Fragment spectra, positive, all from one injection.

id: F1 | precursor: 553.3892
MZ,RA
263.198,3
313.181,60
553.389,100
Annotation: [M+Na]+ of C30H58O5S; probably CCCCCCCCCCCCOC(=O)CCSCCC(=O)OCCCCCCC(O)CCCCC or a near isomer. Class: Carboxylic acids and derivatives. Another ion of the same compound would help confirm this. Confidence 0.81. tR 6.8 min. Energy setting: 23.

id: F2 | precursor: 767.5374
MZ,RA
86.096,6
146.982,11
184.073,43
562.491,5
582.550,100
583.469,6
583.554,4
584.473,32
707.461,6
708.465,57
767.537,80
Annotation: Precursor loses C3H9N to 708.465. Best ion formula, uncertain: C41H78NNaO8P+. The spectrum may be mixed. tR 6.9 min. Energy setting: 23.

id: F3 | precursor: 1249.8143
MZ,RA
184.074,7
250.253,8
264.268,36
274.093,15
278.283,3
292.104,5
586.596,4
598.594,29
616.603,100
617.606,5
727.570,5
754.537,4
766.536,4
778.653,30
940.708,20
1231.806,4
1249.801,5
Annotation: Assigned ions: 778.653 C47H88NO7+, 264.268 C18H34N+. Composition C64H117N2O21+; not identified further. Some main peaks are unassigned, so the spectrum may be mixed. tR 7.0 min. Energy setting: 23.

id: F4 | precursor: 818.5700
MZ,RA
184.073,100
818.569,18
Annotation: Composition C47H81NO8P+; not identified further. Class: Glycerophospholipids. This scan alone may not settle the call. Confidence 0.91. tR 7.0 min. Energy setting: 23.

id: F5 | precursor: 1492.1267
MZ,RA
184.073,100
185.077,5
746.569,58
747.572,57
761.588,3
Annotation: Best ion formula, uncertain: C82H161N2O16P2+. Another ion of the same compound would help confirm this. Some main peaks are unassigned, so the spectrum may be mixed. tR 7.3 min. Energy setting: 23.

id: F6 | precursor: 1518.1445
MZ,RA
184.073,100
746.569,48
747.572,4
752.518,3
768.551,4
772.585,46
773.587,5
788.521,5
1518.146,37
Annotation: Likely the lipid PC 33:0 (C41H82NO8P, [2M+Na]+). Another ion of the same compound would help confirm this. Confidence 0.74. tR 7.4 min. Energy setting: 23.

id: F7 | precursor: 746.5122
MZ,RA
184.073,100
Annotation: Best ion formula, uncertain: C41H74NNaO7P+. Class: Glycerophospholipids. This scan alone may not settle the call. Confidence 0.82. The spectrum may be mixed. tR 7.4 min. Energy setting: 23.

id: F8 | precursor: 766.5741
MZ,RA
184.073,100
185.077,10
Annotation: Best ion formula, uncertain: C44H81NO7P+. Class: Glycerophospholipids. Confidence 0.87. The spectrum may be mixed. tR 7.4 min. Energy setting: 23.

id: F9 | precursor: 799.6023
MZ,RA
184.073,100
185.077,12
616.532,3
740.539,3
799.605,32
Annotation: Best ion formula, uncertain: C45H85NO8P+. tR 7.5 min. Energy setting: 23.

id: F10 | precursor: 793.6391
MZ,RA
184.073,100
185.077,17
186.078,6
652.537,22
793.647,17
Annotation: Ion C43H90N2O8P+, likely [M+NH4]+ of C43H86NO8P; structure open. Class: Glycerophospholipids. Confidence 0.90. tR 7.6 min. Energy setting: 23.

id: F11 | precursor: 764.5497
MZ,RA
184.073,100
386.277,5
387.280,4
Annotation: Best ion formula, uncertain: C44H77NO7P+. The selected precursor is its M+2 isotope peak. Confidence 0.66. The spectrum may be mixed. tR 7.6 min. Energy setting: 23.

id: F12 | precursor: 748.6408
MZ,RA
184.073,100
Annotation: Lipid SM 37:0;O2 (C42H87N2O6P, [M+H]+); chains and positions are not fixed. The selected precursor is its M+1 isotope peak. Confidence 0.92. The spectrum may be mixed. tR 7.7 min. Energy setting: 23.

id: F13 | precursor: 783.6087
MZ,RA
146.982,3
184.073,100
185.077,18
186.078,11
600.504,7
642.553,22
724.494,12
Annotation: Best ion formula, uncertain: C45H85NO7P+. The selected precursor is its M+1 isotope peak. Confidence 0.83. The spectrum may be mixed. tR 7.8 min. Energy setting: 23.

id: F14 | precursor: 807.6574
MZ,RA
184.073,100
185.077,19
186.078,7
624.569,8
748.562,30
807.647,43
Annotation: Composition C44H92N2O8P+; not identified further. This scan alone may not settle the call. Confidence 0.98. tR 7.9 min. Energy setting: 23.

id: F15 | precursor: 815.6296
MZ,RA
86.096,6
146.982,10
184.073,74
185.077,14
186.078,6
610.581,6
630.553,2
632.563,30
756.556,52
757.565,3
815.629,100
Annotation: Precursor loses C3H9N to 756.556. tR 8.0 min. Energy setting: 23.

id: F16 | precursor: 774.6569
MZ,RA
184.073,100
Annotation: Likely the lipid SM 39:1;O2 (C44H89N2O6P, [M+H]+). The selected precursor is its M+1 isotope peak. Confidence 0.89. The spectrum may be mixed. tR 8.0 min. Energy setting: 23.

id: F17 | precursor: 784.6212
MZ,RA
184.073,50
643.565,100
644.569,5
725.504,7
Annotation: Tentatively the lipid PC 37:1 (C45H88NO8P, [M+H-H2O]+). Another ion of the same compound would help confirm this. Confidence 0.55. The spectrum may be mixed. tR 8.1 min. Energy setting: 23.

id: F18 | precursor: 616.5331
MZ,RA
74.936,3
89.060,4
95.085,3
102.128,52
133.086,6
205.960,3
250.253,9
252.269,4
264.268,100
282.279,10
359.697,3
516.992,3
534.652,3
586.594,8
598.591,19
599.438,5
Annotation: Formula candidates: C36H74NO4S+ (score 0.19, explains 59%). tR 8.1 min. Energy setting: 23.

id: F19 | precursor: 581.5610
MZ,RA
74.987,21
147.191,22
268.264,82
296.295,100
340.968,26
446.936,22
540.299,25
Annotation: Formula candidates: C36H73N2O3+ (score 0.34, explains 44%). tR 8.2 min. Energy setting: 23.

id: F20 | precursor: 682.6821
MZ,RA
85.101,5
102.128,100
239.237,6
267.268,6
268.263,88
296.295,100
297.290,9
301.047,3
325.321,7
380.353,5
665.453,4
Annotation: Formula candidates: C42H88N3O3+ (score 0.52, explains 75%). If C42H88N3O3+: peaks explained: 296.295 C19H38NO+, 102.128 C6H16N+. The spectrum may be mixed. tR 8.2 min. Energy setting: 23.

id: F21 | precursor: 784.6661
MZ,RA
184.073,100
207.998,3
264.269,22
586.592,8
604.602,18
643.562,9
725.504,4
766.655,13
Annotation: Precursor loses H2O to 766.655, C6H12O6 to 604.602. tR 8.2 min. Energy setting: 23.

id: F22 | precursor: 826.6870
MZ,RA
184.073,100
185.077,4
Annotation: Likely the lipid SM 43:3;O2 (C48H93N2O6P, [M+H]+). The selected precursor is its M+1 isotope peak. Confidence 0.85. The spectrum may be mixed. tR 8.2 min. Energy setting: 23.

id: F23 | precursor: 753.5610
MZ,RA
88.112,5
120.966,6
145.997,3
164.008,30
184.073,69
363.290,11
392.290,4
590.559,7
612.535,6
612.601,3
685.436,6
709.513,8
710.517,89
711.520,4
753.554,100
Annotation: Best ion formula, uncertain: C41H80NNaO7P+. The selected precursor is its M+1 isotope peak. Confidence 0.78. tR 8.3 min. Energy setting: 23.

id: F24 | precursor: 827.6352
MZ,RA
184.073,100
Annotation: Best ion formula, uncertain: C47H89NO8P+. tR 8.3 min. Energy setting: 23.

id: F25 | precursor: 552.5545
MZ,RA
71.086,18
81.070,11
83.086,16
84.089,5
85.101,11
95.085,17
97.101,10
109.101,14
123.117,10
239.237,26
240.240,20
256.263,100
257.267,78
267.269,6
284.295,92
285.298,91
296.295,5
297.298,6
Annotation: Composition C35H71N2O2+; not identified further. Class: Fatty Acyls. The selected precursor is its M+1 isotope peak. Confidence 0.93. The spectrum may be mixed. tR 8.5 min. Energy setting: 23.

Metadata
Organism or sample type: Homo sapiens
MS platform: Thermo Orbitrap Exploris 240
Study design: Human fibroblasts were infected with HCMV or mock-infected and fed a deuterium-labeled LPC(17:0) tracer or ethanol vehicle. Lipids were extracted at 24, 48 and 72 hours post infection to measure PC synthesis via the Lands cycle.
Time: 48 hours post infection
Treatment: HCMV infection (TB40/E-GFP)
Material: cultured fibroblast cells
Strain: HFF-hTERT fibroblasts
Run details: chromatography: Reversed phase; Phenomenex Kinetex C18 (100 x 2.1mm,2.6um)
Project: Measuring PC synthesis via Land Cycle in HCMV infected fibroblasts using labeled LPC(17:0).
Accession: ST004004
